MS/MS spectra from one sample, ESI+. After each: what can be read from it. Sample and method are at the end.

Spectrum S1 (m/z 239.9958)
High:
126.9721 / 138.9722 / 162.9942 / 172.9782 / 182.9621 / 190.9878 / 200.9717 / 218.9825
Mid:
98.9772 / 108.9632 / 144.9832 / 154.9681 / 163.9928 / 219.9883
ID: Reads as inorganic or metal-containing ion. Estimated probability 0.80. It comes off at 0.2 min.

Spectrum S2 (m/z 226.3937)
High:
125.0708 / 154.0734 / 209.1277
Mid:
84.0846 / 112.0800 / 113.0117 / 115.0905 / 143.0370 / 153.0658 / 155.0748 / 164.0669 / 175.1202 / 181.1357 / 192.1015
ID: No formula scored well. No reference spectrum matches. It comes off at 0.6 min.

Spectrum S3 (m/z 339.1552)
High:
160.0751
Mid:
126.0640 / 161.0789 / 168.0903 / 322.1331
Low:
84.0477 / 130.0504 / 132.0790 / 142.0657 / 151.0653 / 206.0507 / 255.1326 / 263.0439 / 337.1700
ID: Best ion formula, uncertain: C16H23N2O6+. Estimated probability 0.55. It comes off at 0.7 min.
Peak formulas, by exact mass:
- 255.1326 C12H19N2O4+
- 168.0903 C8H12N2O2+•
- 160.0751 C10H10NO+
- 142.0657 C10H8N+
- 130.0504 C5H8NO3+

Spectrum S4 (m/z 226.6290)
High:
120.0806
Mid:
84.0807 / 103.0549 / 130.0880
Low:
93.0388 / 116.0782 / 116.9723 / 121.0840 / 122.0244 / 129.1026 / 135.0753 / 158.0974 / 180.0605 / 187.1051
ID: No formula scored well. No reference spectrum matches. It comes off at 1.2 min.

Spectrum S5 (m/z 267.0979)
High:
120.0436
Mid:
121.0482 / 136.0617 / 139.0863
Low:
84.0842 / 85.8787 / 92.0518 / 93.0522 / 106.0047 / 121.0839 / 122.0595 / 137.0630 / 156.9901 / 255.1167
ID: Ion C12H15N2O5+, likely [M+H]+ of C12H14N2O5; structure open. Class: Carboxylic acids and derivatives. Estimated probability 0.84. It comes off at 1.2 min.
Peak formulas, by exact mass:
- 139.0863 C7H11N2O+
- 136.0617 C4H10NO4+
- 122.0595 C7H8NO+
- 120.0436 C7H6NO+
Structure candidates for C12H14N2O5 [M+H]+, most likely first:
- 0.36 Aminobenzoyl-glutamate, Nc1ccc(C(=O)NC(CCC(=O)O)C(=O)O)cc1
- 0.64 something else

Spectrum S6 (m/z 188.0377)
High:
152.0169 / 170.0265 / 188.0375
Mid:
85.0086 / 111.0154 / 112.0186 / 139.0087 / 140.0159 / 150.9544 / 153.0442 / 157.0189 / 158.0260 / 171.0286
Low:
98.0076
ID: Ion C7H10NO3S+, likely [M+H]+ of C7H9NO3S; structure open. Estimated probability 0.81. It comes off at 1.3 min.
Peak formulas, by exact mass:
- 188.0375 precursor
- 170.0265 C7H8NO2S+
- 158.0260 C6H8NO2S+
- 157.0189 C6H7NO2S+•
- 152.0169 C7H6NOS+
- 140.0159 C6H6NOS+
- 139.0087 C6H5NOS+•

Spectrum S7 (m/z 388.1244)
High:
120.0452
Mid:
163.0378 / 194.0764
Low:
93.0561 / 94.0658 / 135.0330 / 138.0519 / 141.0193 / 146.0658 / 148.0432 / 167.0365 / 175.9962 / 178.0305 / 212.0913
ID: Fragments with one fitting formula: 141.0193 C6H5O4+, 94.0658 C6H8N+. No formula scored well. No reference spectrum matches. It comes off at 1.7 min.

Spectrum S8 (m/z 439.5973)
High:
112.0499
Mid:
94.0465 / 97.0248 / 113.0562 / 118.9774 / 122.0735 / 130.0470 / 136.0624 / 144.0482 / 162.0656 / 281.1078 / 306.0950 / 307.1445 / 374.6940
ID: Fragments with one fitting formula: 112.0499 C4H6N3O+. No formula scored well. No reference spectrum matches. It comes off at 2.4 min.

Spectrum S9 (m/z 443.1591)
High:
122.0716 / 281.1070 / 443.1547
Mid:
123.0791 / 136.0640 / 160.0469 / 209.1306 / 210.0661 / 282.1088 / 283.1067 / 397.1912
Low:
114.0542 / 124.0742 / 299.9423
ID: Neutral losses: C6H10O5 to 281.1070. No formula scored well. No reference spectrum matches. It comes off at 2.4 min.

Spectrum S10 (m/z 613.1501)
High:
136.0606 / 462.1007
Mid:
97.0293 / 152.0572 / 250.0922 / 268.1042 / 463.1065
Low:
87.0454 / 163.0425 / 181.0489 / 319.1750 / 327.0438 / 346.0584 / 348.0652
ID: Ion C20H26N10O11P+, likely [M+H]+ of C20H25N10O11P; structure open. Class: Purine nucleotides. Estimated probability 0.94. It comes off at 2.8 min.
Peak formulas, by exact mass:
- 136.0606 C4H10NO4+
- 97.0293 C5H5O2+
Structure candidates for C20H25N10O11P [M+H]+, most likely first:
- 0.24 Nc1nc2c(ncn2C2OC(CO)C(O)C2OP(=O)(O)OCC2OC(n3cnc4c(N)ncnc43)C(O)C2O)c(=O)[nH]1
- 0.17 Nc1nc2c(ncn2C2OC(COP(=O)(O)OC3C(CO)OC(n4cnc5c(N)ncnc54)C3O)C(O)C2O)c(=O)[nH]1
- 0.07 Nc1nc2c(ncn2C2OC(CO)C(OP(=O)(O)OCC3OC(n4cnc5c(N)ncnc54)C(O)C3O)C2O)c(=O)[nH]1
- 0.03 Nc1nc2c(ncn2C2OC(COP(=O)(O)OCC3OC(n4cnc5c(N)ncnc54)C(O)C3O)C(O)C2O)c(=O)[nH]1
- 0.49 something else

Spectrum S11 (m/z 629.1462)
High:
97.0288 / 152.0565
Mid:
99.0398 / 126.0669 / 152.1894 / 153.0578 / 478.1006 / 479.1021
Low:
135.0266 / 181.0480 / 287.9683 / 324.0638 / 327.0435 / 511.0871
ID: Ion C20H26N10O12P+, likely [M+H]+ of C20H25N10O12P; structure open. Class: Purine nucleotides. Estimated probability 0.74. It comes off at 2.8 min.
Peak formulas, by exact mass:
- 97.0288 C5H5O2+
Structure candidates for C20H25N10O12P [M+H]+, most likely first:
- 0.22 Nc1nc2c(ncn2C2OC(COP(=O)(O)OC3C(CO)OC(n4cnc5c(=O)[nH]c(N)nc54)C3O)C(O)C2O)c(=O)[nH]1
- 0.16 Nc1nc2c(ncn2C2OC(COP(=O)(O)OC3C(O)C(CO)OC3n3cnc4c(=O)[nH]c(N)nc43)C(O)C2O)c(=O)[nH]1
- 0.15 Nc1nc2c(ncn2C2OC(COP(=O)(O)OCC3OC(n4cnc5c(=O)[nH]c(N)nc54)C(O)C3O)C(O)C2O)c(=O)[nH]1
- 0.04 Nc1nc2c(ncn2C2OC(CO)C(OP(=O)(O)OC3C(CO)OC(n4cnc5c(=O)[nH]c(N)nc54)C3O)C2O)c(=O)[nH]1
- 0.43 something else

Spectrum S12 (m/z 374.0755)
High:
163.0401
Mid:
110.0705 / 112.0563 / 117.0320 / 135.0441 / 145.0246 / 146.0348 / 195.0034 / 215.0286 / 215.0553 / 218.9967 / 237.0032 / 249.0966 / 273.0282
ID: No formula scored well. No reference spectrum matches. It comes off at 3.2 min.

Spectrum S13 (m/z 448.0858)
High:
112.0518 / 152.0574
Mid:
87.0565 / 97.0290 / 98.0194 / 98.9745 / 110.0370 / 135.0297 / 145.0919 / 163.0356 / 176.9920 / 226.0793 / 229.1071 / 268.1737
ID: Best ion formula, uncertain: C14H19N5O10P+. Estimated probability 0.58. It comes off at 3.4 min.
Peak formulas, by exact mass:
- 163.0356 C4H7N2O5+
- 97.0290 C5H5O2+
- 87.0565 C3H7N2O+
Structure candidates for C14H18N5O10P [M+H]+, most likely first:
- 0.22 CC(=O)OP(=O)(OCC1OC(n2cnc3c(=O)[nH]c(N)nc32)C(O)C1O)OC(C)=O
- 0.12 CC(=O)OCC1OC(n2cnc3c(=O)[nH]c(N)nc32)C(OC(C)=O)C1OP(=O)(O)O
- 0.66 something else

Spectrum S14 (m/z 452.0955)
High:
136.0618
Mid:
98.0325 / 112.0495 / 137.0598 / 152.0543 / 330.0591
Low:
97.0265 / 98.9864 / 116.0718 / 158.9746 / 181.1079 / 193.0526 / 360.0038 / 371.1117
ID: Fragments with one fitting formula: 116.0718 C5H10NO2+, 112.0495 C4H6N3O+. No formula scored well. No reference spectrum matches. It comes off at 3.6 min.

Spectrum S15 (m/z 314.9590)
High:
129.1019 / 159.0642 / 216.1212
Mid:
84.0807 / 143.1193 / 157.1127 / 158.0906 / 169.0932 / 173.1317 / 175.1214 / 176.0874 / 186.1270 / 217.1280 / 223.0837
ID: Fragments with one fitting formula: 84.0807 C5H10N+. No formula scored well. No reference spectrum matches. It comes off at 3.8 min.

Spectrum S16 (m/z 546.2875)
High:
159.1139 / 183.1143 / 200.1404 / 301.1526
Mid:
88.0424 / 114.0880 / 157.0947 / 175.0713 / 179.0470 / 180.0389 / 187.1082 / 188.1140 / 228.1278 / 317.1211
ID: No formula scored well. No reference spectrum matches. It comes off at 3.8 min.

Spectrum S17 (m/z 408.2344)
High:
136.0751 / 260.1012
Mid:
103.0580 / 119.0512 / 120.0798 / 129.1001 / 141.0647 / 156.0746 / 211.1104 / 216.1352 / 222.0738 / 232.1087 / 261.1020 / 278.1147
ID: No formula scored well. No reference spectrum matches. It comes off at 4.0 min.

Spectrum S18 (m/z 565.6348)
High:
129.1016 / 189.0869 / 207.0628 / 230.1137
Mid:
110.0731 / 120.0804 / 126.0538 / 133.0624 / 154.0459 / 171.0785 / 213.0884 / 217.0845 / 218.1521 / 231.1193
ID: No formula scored well. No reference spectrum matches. It comes off at 4.3 min.

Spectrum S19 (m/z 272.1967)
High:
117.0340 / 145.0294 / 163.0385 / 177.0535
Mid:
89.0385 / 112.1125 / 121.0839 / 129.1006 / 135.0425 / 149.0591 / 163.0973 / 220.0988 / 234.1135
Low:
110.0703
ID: Fragments with one fitting formula: 112.1125 C7H14N+. No formula scored well. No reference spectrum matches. It comes off at 4.3 min.

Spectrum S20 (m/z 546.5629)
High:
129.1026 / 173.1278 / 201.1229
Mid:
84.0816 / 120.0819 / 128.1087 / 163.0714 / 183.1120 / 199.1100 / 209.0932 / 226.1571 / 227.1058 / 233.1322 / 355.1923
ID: Fragments with one fitting formula: 84.0816 C5H10N+. No formula scored well. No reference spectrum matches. It comes off at 4.5 min.

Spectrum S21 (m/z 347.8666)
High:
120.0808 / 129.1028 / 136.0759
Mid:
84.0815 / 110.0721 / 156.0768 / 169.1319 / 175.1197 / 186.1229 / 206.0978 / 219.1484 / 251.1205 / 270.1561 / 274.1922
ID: Fragments with one fitting formula: 84.0815 C5H10N+. No formula scored well. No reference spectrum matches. It comes off at 4.6 min.

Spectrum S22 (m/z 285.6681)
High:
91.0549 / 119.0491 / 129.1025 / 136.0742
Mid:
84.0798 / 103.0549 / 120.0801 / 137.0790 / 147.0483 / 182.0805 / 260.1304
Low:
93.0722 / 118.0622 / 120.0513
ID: Fragments with one fitting formula: 84.0798 C5H10N+. No formula scored well. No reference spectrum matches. It comes off at 4.7 min.

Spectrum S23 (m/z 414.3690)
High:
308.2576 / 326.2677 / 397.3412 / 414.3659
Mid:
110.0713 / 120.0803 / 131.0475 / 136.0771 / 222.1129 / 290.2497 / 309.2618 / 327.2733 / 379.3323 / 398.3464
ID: Ion C23H48N3O3+, likely [M+H]+ of C23H47N3O3; structure open. It comes off at 4.8 min.

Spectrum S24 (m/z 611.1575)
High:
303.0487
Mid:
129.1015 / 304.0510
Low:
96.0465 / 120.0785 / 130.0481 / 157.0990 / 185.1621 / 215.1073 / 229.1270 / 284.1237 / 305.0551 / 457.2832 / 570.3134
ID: No formula scored well. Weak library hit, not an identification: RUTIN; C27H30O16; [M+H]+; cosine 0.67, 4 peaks. It comes off at 5.0 min.

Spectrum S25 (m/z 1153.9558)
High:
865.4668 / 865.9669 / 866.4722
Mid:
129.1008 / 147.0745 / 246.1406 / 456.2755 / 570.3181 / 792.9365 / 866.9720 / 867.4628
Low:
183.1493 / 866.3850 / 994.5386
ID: No formula scored well. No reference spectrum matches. It comes off at 5.0 min.

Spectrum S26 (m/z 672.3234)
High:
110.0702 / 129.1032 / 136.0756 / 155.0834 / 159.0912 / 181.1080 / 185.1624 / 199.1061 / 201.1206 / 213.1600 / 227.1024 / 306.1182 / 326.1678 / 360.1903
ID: Fragments with one fitting formula: 159.0912 C10H11N2+. No formula scored well. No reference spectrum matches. It comes off at 5.3 min.

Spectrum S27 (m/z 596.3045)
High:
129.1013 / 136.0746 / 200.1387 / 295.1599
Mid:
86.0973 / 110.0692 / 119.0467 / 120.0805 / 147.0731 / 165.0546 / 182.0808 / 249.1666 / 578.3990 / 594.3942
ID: Fragments with one fitting formula: 86.0973 C5H12N+. No formula scored well. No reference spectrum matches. It comes off at 5.4 min.

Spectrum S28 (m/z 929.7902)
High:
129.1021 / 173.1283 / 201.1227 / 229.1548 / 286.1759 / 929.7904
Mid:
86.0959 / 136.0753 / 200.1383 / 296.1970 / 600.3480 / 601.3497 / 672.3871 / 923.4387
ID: Fragments with one fitting formula: 86.0959 C5H12N+. No formula scored well. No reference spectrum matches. It comes off at 5.5 min.

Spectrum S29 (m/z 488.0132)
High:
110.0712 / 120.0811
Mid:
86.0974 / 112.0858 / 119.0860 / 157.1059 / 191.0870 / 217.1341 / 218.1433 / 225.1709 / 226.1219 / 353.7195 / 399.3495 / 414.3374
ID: Fragments with one fitting formula: 119.0860 C9H11+, 86.0974 C5H12N+. No formula scored well. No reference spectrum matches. It comes off at 5.9 min.

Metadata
Species: Solanum tuberosum
Mass spectrometer: maXis Impact
Run details: strain: Atlantic; method: C18 reversed-phase, positive polarity, maXis Impact; treatment: Microwaved; material: potato tuber; flesh color: White
Title: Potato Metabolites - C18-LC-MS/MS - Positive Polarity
Keywords: Potato metabolites
MassIVE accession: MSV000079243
